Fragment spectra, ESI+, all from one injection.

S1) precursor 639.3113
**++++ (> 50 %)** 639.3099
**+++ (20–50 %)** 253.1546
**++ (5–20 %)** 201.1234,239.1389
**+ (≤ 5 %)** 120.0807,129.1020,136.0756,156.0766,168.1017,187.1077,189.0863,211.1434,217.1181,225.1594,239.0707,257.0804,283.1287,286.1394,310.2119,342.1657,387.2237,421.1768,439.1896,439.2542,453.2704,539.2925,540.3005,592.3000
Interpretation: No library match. No formula scored well. Fragments with one fitting formula: 156.0766 C6H10N3O2+, 136.0756 C8H10NO+, 129.1020 C6H13N2O+, 120.0807 C8H10N+. Elutes at 3.0 min.

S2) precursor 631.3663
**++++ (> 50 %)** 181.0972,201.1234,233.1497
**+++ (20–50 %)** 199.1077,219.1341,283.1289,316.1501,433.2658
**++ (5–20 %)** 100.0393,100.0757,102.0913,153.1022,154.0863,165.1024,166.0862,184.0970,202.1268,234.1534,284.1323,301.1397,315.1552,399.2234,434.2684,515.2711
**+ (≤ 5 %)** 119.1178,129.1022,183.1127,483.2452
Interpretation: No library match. Candidate ion formulas, none certain: C28H51N6O10+ 0.72. Top candidate: [M+H]+ of C28H50N6O10. Assuming C28H51N6O10+: fragments: 515.2711 C23H39N4O9+, 433.2658 C19H37N4O7+, 316.1501 C13H22N3O6+, 283.1289 C13H19N2O5+, 233.1497 C10H21N2O4+, 219.1341 C9H19N2O4+, 201.1234 C9H17N2O3+, 199.1077 C9H15N2O3+, 184.0970 C9H14NO3+, 181.0972 C9H13N2O2+, 166.0862 C9H12NO2+, 165.1024 C9H13N2O+, 154.0863 C8H12NO2+, 153.1022 C8H13N2O+, 119.1178 C5H15N2O+, 102.0913 C5H12NO+, 100.0757 C5H10NO+, 100.0393 C4H6NO2+. Elutes at 3.1 min.

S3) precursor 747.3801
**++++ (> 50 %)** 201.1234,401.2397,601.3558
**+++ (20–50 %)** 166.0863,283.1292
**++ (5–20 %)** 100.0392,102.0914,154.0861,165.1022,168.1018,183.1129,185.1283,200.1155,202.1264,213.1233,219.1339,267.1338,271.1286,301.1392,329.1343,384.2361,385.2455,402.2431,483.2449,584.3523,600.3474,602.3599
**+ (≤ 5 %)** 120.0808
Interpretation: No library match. Candidate ion formulas, none certain: C37H55N4O12+ 0.11. Fragments with one fitting formula: 165.1022 C9H13N2O+, 154.0861 C8H12NO2+, 102.0914 C5H12NO+, 100.0392 C4H6NO2+. Elutes at 2.9 min.

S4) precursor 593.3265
**++++ (> 50 %)** 395.1903 [C16H28N4NaO6+ (loss of C10H18N2O2)],423.2215 [C18H32N4NaO6+ (loss of C8H14N2O2)],495.2900 [C21H40N6NaO6+ (loss of C5H6O2)]
**+++ (20–50 %)** 106.0628 [C5H9NNa+],195.0741 [C7H12N2NaO3+],223.1054 [C9H16N2NaO3+],295.1743,323.2055,409.2059 [C17H30N4NaO6+ (loss of C9H16N2O2)],494.3142
**++ (5–20 %)** 110.0713 [C5H8N3+],123.0052 [C4H4NaO3+],123.0892 [C5H12N2Na+],129.1021 [C6H13N2O+],140.0318 [C4H7NNaO3+],240.1322 [C9H19N3NaO3+],251.1843 [C11H24N4NaO+],293.1948,294.1980 [C21H26O+•],309.1899,323.1212 [C13H20N2NaO6+],340.1488,394.2140,440.2491,496.2927,540.2643,551.3151 [C24H44N6NaO7+ (loss of C2H2O)],578.2787
Interpretation: Ion C26H46N6NaO8+, likely [M+Na]+ of C26H46N6O8; structure open. Another ion of the same compound would help confirm this. (p = 0.73). Elutes at 2.6 min.

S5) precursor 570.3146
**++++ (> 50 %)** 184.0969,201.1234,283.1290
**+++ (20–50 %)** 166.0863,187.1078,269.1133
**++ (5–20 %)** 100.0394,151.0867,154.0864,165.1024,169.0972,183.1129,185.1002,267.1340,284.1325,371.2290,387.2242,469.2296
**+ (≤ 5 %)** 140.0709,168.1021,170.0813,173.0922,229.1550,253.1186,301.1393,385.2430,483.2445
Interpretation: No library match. No formula scored well. Fragments with one fitting formula: 169.0972 C8H13N2O2+, 165.1024 C9H13N2O+, 154.0864 C8H12NO2+, 151.0867 C8H11N2O+, 100.0394 C4H6NO2+. Elutes at 2.9 min.

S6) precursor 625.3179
**++++ (> 50 %)** 625.3167
**+++ (20–50 %)** 525.3008
**++ (5–20 %)** 425.2007
**+ (≤ 5 %)** 106.0626,110.0714,123.0893,183.1490,223.1055,225.0848,239.1001,309.1900,323.2057,325.1849,339.2003,409.2063,423.2215,426.2041,439.2168,526.3044
Interpretation: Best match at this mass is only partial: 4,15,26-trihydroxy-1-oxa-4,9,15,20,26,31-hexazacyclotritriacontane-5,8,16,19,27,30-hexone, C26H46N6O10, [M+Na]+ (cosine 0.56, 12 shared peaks). No formula scored well. Elutes at 2.7 min.

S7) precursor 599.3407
**++++ (> 50 %)** 201.1233 [C9H17N2O3+]
**+++ (20–50 %)** 181.0971 [C9H13N2O2+],199.1077 [C9H15N2O3+],283.1288 [C13H19N2O5+],401.2395 [C18H33N4O6+ (loss of C9H14N2O3)]
**++ (5–20 %)** 100.0393 [C4H6NO2+],100.0757 [C5H10NO+],153.1022 [C8H13N2O+],154.0862 [C8H12NO2+],165.1023 [C9H13N2O+],166.0863 [C9H12NO2+],183.1128 [C9H15N2O2+],202.1268,219.1340 [C9H19N2O4+],316.1503 [C13H22N3O6+],483.2450 [C22H35N4O8+ (loss of C5H12N2O)]
**+ (≤ 5 %)** 102.0913 [C5H12NO+],119.1179,284.1324,402.2429
Interpretation: Ion C27H47N6O9+, likely [M+H]+ of C27H46N6O9; structure open. (p = 0.88). Elutes at 3.1 min.
Candidates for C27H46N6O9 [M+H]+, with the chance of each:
- O=C1CCC(=O)N(O)CCCCCNC(=O)CCC(=O)N(O)CCCCCNC(=O)CCC(=O)N(O)CCCC=CN1 (in silico), p=15%
- not listed, p=85%

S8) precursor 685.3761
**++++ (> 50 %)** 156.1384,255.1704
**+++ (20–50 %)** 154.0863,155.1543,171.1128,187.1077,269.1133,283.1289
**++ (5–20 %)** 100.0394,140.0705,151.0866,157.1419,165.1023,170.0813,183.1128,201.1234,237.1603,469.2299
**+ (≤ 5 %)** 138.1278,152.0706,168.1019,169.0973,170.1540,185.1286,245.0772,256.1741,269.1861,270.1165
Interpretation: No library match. Candidate ion formulas, none certain: C31H53N6O11+ 0.41. Fragments with one fitting formula: 171.1128 C8H15N2O2+, 170.0813 C8H12NO3+, 165.1023 C9H13N2O+, 156.1384 C9H18NO+, 155.1543 C9H19N2+, 154.0863 C8H12NO2+, 151.0866 C8H11N2O+, 140.0705 C7H10NO2+, 100.0394 C4H6NO2+. Elutes at 2.9 min.

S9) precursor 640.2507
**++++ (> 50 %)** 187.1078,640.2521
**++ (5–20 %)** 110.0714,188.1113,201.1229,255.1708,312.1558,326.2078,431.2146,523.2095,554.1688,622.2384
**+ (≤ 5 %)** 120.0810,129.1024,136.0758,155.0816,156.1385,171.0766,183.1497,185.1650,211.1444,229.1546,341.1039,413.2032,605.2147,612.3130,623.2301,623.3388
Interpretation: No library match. Candidate ion formulas, none certain: C32H38N3O11+ 0.09. Fragments with one fitting formula: 155.0816 C7H11N2O2+, 129.1024 C6H13N2O+, 110.0714 C5H8N3+. Elutes at 2.6 min.

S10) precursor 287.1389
**++++ (> 50 %)** 287.1390 [precursor]
**+++ (20–50 %)** 245.1285 [C14H17N2O2+ (loss of C2H2O)]
**++ (5–20 %)** 128.1070 [C7H14NO+ (loss of C9H5NO2)],246.1321
**+ (≤ 5 %)** 120.0808 [C8H10N+ (loss of C8H9NO3)],174.1126,179.1176,187.1079,195.0762 [C9H11N2O3+ (loss of C7H8)],207.1129,217.1337 [C13H17N2O+ (loss of C3H2O2)],241.0975,241.1335 [C15H17N2O+ (loss of CH2O2)]
Interpretation: Ion C16H19N2O3+, likely [M+H]+ of C16H18N2O3; structure open. (p = 0.70). Elutes at 2.7 min.
Candidates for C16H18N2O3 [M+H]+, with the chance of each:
- CC(=O)N1C(=O)C2CCCN2C(=O)C1Cc1ccccc1 (in silico), p=14%
- not listed, p=86%

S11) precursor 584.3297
**++++ (> 50 %)** 184.0968 [C9H14NO3+],201.1233 [C9H17N2O3+],283.1289 [C13H19N2O5+]
**+++ (20–50 %)** 166.0863 [C9H12NO2+]
**++ (5–20 %)** 100.0393 [C4H6NO2+],165.1023 [C9H13N2O+],183.1128 [C9H15N2O2+],185.1001,284.1326,401.2396 [C18H33N4O6+ (loss of C9H13NO3)],483.2451 [C22H35N4O8+ (loss of C5H11NO)]
**+ (≤ 5 %)** 154.0863 [C8H12NO2+],202.1267,385.2444
Interpretation: Ion C27H46N5O9+, likely [M+H]+ of C27H45N5O9; structure open. (p = 0.78). Elutes at 3.1 min.

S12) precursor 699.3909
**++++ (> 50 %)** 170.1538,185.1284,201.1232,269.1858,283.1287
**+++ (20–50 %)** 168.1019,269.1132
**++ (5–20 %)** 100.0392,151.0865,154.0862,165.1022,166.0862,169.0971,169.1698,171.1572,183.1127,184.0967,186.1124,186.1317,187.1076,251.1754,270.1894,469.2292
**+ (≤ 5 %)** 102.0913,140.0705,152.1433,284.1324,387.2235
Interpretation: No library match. Candidate ion formulas, none certain: C31H59N2O15+ 0.24. Fragments with one fitting formula: 170.1538 C10H20NO+, 169.1698 C10H21N2+, 169.0971 C8H13N2O2+, 165.1022 C9H13N2O+, 154.0862 C8H12NO2+, 151.0865 C8H11N2O+, 100.0392 C4H6NO2+. Elutes at 3.0 min.

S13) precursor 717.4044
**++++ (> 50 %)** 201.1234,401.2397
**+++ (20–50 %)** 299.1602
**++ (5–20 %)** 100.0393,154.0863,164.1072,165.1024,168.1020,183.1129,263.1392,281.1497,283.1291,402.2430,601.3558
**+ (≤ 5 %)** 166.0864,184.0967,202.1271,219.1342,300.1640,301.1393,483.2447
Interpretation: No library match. No formula scored well. Fragments with one fitting formula: 165.1024 C9H13N2O+, 164.1072 C10H14NO+, 154.0863 C8H12NO2+, 100.0393 C4H6NO2+. Elutes at 2.7 min.

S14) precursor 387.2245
**++++ (> 50 %)** 187.1077 [C8H15N2O3+],201.1234 [C9H17N2O3+ (loss of C8H14N2O3)]
**+++ (20–50 %)** 387.2243 [precursor]
**++ (5–20 %)** 100.0393 [C4H6NO2+],102.0914 [C5H12NO+],140.0706 [C7H10NO2+],154.0864 [C8H12NO2+],165.1023 [C9H13N2O+],169.0974 [C8H13N2O2+],183.1129 [C9H15N2O2+],243.1342 [C11H19N2O4+ (loss of C6H12N2O2)],269.1136 [C12H17N2O5+ (loss of C5H14N2O)]
**+ (≤ 5 %)** 123.0917,151.0868,166.0861,188.1112,202.1269,283.1288 [C13H19N2O5+ (loss of C4H12N2O)]
Interpretation: [M+H]+ of C17H30N4O6, probably Avaroferrin, O=C1CCC(=O)N(O)CCCCCNC(=O)CCC(=O)N(O)CCCCN1. (p = 0.72). Elutes at 2.7 min.
Candidates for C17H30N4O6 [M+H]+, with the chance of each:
- Avaroferrin, O=C1CCC(=O)N(O)CCCCCNC(=O)CCC(=O)N(O)CCCCN1, p=72%
- not listed, p=28%

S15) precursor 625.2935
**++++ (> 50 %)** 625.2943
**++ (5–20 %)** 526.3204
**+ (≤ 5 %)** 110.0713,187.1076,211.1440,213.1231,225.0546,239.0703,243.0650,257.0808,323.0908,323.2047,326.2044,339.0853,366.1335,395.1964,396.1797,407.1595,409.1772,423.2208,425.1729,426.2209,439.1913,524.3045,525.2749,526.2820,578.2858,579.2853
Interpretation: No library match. No formula scored well. Fragments with one fitting formula: 110.0713 C5H8N3+. Often a marker: 110.0713 (histidine immonium); isomers are possible. Elutes at 2.8 min.

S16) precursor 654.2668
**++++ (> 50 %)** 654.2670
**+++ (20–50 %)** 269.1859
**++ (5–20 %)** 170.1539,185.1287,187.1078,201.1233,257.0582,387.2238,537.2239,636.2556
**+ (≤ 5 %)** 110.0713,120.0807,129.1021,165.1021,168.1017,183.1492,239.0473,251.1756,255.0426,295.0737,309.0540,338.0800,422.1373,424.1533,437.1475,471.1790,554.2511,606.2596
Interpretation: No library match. Candidate ion formulas, none certain: C31H37FN7O8+ 0.81; C34H36N7O7+ 0.14. Top candidate: [M+H]+ of C31H36FN7O8. Assuming C31H37FN7O8+: assigned ions: 636.2556 C31H35FN7O7+, 437.1475 C19H22FN4O7+, 269.1859 C14H25N2O3+, 257.0582 C11H6FN6O+, 201.1233 C9H17N2O3+, 187.1078 C8H15N2O3+, 185.1287 C9H17N2O2+, 183.1492 C10H19N2O+, 170.1539 C10H20NO+, 168.1017 C9H14NO2+, 165.1021 C9H13N2O+, 129.1021 C6H13N2O+, 120.0807 C8H10N+, 110.0713 C5H8N3+. Precursor loses H2O to 636.2556. Elutes at 3.0 min.

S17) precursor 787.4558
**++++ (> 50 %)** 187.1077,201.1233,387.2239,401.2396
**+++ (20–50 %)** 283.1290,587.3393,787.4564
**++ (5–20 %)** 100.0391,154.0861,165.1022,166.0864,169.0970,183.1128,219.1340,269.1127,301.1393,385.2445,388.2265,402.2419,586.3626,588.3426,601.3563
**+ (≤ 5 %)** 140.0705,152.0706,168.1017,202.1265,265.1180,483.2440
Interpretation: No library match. No formula scored well. Fragments with one fitting formula: 169.0970 C8H13N2O2+, 166.0864 C9H12NO2+, 165.1022 C9H13N2O+, 154.0861 C8H12NO2+, 100.0391 C4H6NO2+. Elutes at 3.1 min.

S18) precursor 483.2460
**++++ (> 50 %)** 283.1290 [C13H19N2O5+]
**+++ (20–50 %)** 165.1024 [C9H13N2O+]
**++ (5–20 %)** 100.0393 [C4H6NO2+],120.0808 [C8H10N+],129.1023 [C6H13N2O+],154.0863 [C8H12NO2+],166.0863 [C9H12NO2+],168.1018 [C9H14NO2+],183.1129 [C9H15N2O2+],184.0969 [C9H14NO3+],201.1234 [C9H17N2O3+],284.1329,336.1553 [C16H22N3O5+ (loss of C6H13NO3)]
**+ (≤ 5 %)** 102.0913,110.0712 [C5H8N3+],116.0705,138.0911,229.1546 [C11H21N2O3+],307.1653
Interpretation: Best ion formula, uncertain: C22H35N4O8+. (p = 0.57). Elutes at 3.1 min.

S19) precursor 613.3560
**++++ (> 50 %)** 213.1233 [C10H17N2O3+]
**+++ (20–50 %)** 201.1233 [C9H17N2O3+]
**++ (5–20 %)** 114.0914 [C6H12NO+],185.1284 [C9H17N2O2+],214.1268,283.1292,401.2394 [C18H33N4O6+]
**+ (≤ 5 %)** 168.1020 [C9H14NO2+]
Interpretation: Ion C28H49N6O9+, likely [M+H]+ of C28H48N6O9; structure open. (p = 0.89). Elutes at 3.0 min.

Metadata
Sample origin: Streptomyces sp. CF124
Instrument: Q Exactive
Method: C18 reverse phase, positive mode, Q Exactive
Medium: R2A
Material: culture supernatant
Strain: Streptomyces sp. CF124
Extract: methanol-water (1:1)
Study: Populus trees 153 microbial isolates
MassIVE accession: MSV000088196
